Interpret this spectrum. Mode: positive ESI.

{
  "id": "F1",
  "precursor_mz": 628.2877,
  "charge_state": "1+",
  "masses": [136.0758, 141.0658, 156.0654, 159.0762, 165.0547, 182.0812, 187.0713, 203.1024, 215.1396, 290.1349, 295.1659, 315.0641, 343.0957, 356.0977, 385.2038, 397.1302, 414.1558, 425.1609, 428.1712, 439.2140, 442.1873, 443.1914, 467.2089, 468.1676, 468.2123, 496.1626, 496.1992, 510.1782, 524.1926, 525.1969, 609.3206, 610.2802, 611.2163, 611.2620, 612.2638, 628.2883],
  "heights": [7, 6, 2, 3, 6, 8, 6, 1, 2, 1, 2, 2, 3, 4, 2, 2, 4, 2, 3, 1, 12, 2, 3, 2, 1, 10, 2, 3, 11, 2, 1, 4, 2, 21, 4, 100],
  "ion": ["C8H10NO+", "C6H9N2O2+", "C7H10NO3+", "C6H11N2O3+", "C9H9O3+", "C9H12NO3+", "C7H11N2O4+", "C8H15N2O4+", "C10H19N2O3+", "", "", "", "C22H15O4+", "C16H14N5O5+", "", "C23H17N4O3+", "C23H20N5O3+", "C25H21N4O3+", "C24H22N5O3+", "C27H27N4O2+", "C25H24N5O3+", "", "C28H27N4O3+", "C26H22N5O4+", "", "C27H22N5O5+", "C28H26N5O4+", "C28H24N5O5+", "C29H26N5O5+", "", "", "C33H36N7O5+ (H2O lost)", "", "C33H35N6O6+ (NH3 lost)", "", "precursor"]
}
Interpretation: Likely formula C33H37N7O6 ([M+H]+, ion C33H38N7O6+). RT 2.1 min.

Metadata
Source: Streptomyces sp.
Acquired on: Q Exactive
Material: culture extract
Method: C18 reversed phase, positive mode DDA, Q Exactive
Time: 14 days
Extract: methanol
Medium: ISP-2 agar
Project: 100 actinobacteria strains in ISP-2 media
